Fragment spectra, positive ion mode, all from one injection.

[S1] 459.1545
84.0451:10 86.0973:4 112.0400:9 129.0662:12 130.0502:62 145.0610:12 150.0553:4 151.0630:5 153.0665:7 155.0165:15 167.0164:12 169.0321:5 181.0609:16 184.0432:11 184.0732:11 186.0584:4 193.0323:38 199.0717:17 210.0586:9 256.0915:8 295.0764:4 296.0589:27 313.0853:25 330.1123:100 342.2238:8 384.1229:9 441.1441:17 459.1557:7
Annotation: C18H27N4O8S+; most likely C18H26N4O8S as [M+H]+. No structure assigned. Estimated probability 0.99. RT = 38 s.
Peak formulas, by exact mass: 84.0451 C4H6NO+ | 112.0400 C5H6NO2+ | 129.0662 C5H9N2O2+ | 130.0502 C5H8NO3+ | 145.0610 C5H9N2O3+ | 151.0630 C6H7N4O+ | 153.0665 C7H9N2O2+ | 155.0165 C7H7O2S+ | 167.0164 C8H7O2S+ | 169.0321 C8H9O2S+ | 181.0609 C8H9N2O3+ | 184.0432 C8H10NO2S+ | 184.0732 C7H10N3O3+ | 193.0323 C10H9O2S+ | 199.0717 C8H11N2O4+ | 210.0586 C10H12NO2S+ | 296.0589 C11H12N4O4S+• | 459.1557 precursor

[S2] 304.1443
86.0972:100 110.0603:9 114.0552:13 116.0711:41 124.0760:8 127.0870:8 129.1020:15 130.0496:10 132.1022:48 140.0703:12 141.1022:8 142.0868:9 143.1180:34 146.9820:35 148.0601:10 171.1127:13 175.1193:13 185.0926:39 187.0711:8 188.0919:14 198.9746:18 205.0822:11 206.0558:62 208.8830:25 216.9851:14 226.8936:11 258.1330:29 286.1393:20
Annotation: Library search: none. Formula: undetermined. By mass alone: 142.0868 C7H12NO2+, 132.1022 C6H14NO2+, 127.0870 C6H11N2O+, 124.0760 C7H10NO+, 116.0711 C5H10NO2+, 114.0552 C5H8NO2+, 110.0603 C6H8NO+, 86.0972 C5H12N+. Possible markers: 86.0972 (leucine or isoleucine immonium). RT = 39 s

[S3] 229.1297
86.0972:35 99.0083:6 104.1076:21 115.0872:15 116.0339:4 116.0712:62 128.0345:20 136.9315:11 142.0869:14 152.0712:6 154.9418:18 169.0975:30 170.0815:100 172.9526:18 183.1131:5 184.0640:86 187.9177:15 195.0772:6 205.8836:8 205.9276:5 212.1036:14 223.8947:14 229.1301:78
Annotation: C9H17N4O3+; most likely C9H16N4O3 as [M+H]+. No structure assigned. Estimated probability 0.71. RT = 40 s.
Candidates for C9H16N4O3 [M+H]+, with the chance of each: 5-carbamimidamido-2-(2-oxoazetidin-1-yl)pentanoic acid, N=C(N)NCCCC(C(=O)O)N1CCC1=O 0.14 | C=CC(=O)NC(CCCNC(=N)N)C(=O)O (in silico) 0.08 | other 0.78
Peak formulas, by exact mass: 86.0972 C5H12N+ (loss of C4H5N3O3) | 99.0083 C4H3O3+ (loss of C5H14N4) | 104.1076 C5H14NO+ (loss of C4H3N3O2) | 115.0872 C5H11N2O+ (loss of C4H6N2O2) | 116.0712 C5H10NO2+ (loss of C4H7N3O) | 128.0345 C5H6NO3+ (loss of C4H11N3) | 142.0869 C7H12NO2+ (loss of C2H5N3O) | 152.0712 C8H10NO2+ (loss of CH7N3O) | 169.0975 C8H13N2O2+ (loss of CH4N2O) | 170.0815 C8H12NO3+ (loss of CH5N3) | 212.1036 C9H14N3O3+ (loss of NH3) | 229.1301 precursor

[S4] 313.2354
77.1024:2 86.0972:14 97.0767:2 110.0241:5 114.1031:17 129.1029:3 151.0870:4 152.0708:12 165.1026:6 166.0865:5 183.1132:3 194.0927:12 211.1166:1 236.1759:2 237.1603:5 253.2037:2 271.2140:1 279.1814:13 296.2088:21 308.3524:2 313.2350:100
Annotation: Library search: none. Tentative formulas, best first: C14H29N6O2+ (score 0.69, explains 64%). If right, neutral C14H28N6O2, [M+H]+. Under C14H29N6O2+: fragment formulas: 296.2088 C14H26N5O2+, 271.2140 C13H27N4O2+, 253.2037 C13H25N4O+, 183.1132 C9H15N2O2+, 166.0865 C9H12NO2+, 165.1026 C9H13N2O+, 152.0708 C8H10NO2+, 151.0870 C8H11N2O+, 129.1029 C6H13N2O+, 114.1031 C5H12N3+, 110.0241 C5H4NO2+, 97.0767 C5H9N2+, 86.0972 C5H12N+. Neutral losses: NH3 to 296.2088. RT = 50 s

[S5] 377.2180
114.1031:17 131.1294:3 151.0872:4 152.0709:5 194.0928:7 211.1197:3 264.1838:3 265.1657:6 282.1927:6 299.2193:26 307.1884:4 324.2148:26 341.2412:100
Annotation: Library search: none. Formula: undetermined. Neutral losses: HCl to 341.2412. By mass alone: 114.1031 C5H12N3+. RT = 52 s

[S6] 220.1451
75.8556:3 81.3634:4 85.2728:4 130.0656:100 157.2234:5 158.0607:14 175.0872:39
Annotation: Composition C12H18N3O+; not identified further. Estimated probability 0.96. RT = 195 s.
Peak formulas, by exact mass: 130.0656 C9H8N+ (loss of C3H10N2O) | 175.0872 C10H11N2O+ (loss of C2H7N)

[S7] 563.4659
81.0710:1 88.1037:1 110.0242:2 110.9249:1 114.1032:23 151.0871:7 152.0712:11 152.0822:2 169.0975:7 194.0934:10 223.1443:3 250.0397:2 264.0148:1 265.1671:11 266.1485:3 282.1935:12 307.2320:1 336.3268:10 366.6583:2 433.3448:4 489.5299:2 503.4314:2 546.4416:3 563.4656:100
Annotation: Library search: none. Formula: undetermined. Neutral losses: NH3 to 546.4416. By mass alone: 152.0822 C7H10N3O+, 152.0712 C8H10NO2+, 151.0871 C8H11N2O+, 114.1032 C5H12N3+, 110.0242 C5H4NO2+. RT = 300 s

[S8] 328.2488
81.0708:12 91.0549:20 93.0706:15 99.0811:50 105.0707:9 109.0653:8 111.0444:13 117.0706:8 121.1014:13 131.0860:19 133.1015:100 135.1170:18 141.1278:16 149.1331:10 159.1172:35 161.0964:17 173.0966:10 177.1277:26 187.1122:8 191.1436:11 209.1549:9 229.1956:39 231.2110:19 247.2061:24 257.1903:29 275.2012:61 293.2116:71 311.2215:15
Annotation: C18H34NO4+; most likely C18H30O4 as [M+NH4]+. No structure assigned. Estimated probability 0.89. RT = 322 s.
Peak formulas, by exact mass: 81.0708 C6H9+ | 91.0549 C7H7+ | 93.0706 C7H9+ | 99.0811 C6H11O+ | 105.0707 C8H9+ | 109.0653 C7H9O+ | 111.0444 C6H7O2+ | 117.0706 C9H9+ | 121.1014 C9H13+ | 131.0860 C10H11+ (loss of C8H23NO4) | 133.1015 C10H13+ (loss of C8H21NO4) | 135.1170 C10H15+ (loss of C8H19NO4) | 141.1278 C9H17O+ (loss of C9H17NO3) | 149.1331 C11H17+ (loss of C7H17NO4) | 159.1172 C12H15+ (loss of C6H19NO4) | 161.0964 C11H13O+ (loss of C7H21NO3) | 173.0966 C12H13O+ (loss of C6H21NO3) | 177.1277 C12H17O+ (loss of C6H17NO3) | 209.1549 C13H21O2+ (loss of C5H13NO2) | 229.1956 C17H25+ (loss of CH9NO4) | 231.2110 C17H27+ (loss of CH7NO4) | 247.2061 C17H27O+ (loss of CH7NO3) | 275.2012 C18H27O2+ (loss of 2 H2O + NH3)

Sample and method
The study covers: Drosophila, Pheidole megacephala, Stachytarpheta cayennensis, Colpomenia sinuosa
Instrument: Q Exactive
Sample: latitude and longitude as deposited: 21.63 N, 158.05 W; material: insect; extract: methanol-water (4:1); method: C18 reverse phase, positive mode, Q Exactive
Dataset: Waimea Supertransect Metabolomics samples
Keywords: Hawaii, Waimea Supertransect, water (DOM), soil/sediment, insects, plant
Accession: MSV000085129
